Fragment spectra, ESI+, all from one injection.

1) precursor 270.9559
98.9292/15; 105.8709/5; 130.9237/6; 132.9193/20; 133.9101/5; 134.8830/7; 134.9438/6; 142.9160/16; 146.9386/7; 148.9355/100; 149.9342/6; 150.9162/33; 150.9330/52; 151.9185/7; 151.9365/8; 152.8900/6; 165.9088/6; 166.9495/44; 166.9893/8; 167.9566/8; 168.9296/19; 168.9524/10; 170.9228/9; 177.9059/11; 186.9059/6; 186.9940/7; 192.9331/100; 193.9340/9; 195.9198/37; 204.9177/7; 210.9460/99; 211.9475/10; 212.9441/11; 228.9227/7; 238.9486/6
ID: Reads as inorganic or metal-containing ion. Elutes at 0.4 min.

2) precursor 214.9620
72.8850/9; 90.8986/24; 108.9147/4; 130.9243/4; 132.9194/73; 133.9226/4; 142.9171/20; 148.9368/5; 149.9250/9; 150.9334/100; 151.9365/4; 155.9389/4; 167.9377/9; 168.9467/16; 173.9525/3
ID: Reads as inorganic or metal-containing ion. Elutes at 0.2 min.

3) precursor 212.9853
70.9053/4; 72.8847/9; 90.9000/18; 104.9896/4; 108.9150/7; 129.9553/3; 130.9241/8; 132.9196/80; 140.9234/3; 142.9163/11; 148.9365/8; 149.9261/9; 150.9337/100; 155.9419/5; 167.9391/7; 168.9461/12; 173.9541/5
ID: Reads as inorganic or metal-containing ion. Elutes at 0.6 min.

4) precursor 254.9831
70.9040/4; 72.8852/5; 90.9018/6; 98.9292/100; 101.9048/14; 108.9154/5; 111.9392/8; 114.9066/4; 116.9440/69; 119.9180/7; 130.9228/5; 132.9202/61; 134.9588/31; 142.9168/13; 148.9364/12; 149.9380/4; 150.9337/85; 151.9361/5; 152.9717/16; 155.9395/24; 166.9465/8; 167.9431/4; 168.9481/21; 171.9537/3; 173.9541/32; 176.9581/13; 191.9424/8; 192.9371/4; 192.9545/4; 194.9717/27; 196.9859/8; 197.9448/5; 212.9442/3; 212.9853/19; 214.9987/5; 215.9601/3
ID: Reads as inorganic or metal-containing ion. Elutes at 0.0 min.

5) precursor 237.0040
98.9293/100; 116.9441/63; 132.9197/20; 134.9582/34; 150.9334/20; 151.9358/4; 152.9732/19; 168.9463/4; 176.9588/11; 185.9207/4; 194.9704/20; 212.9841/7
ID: Reads as inorganic or metal-containing ion. Elutes at 0.4 min.

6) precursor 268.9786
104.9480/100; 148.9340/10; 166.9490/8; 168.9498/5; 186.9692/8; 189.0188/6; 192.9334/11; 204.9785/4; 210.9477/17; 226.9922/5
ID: Reads as inorganic or metal-containing ion. Elutes at 0.3 min.

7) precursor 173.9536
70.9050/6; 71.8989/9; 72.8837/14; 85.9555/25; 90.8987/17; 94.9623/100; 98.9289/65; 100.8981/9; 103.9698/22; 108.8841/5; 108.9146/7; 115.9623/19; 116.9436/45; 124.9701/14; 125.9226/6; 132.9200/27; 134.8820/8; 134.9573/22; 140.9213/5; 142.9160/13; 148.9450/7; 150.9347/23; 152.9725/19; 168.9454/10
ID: Reads as inorganic or metal-containing ion. Elutes at 0.1 min.

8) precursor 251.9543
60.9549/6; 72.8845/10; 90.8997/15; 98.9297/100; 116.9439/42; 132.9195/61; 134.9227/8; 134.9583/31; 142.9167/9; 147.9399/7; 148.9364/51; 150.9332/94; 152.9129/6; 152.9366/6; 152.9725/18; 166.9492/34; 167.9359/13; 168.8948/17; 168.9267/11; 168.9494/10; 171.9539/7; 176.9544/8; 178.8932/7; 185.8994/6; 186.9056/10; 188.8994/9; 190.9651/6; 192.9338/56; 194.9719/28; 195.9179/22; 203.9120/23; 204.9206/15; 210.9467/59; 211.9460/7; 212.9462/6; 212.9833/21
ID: Reads as inorganic or metal-containing ion. Elutes at 0.5 min.

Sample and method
Mass spectrometer: impact HD
Run type: blank
Study: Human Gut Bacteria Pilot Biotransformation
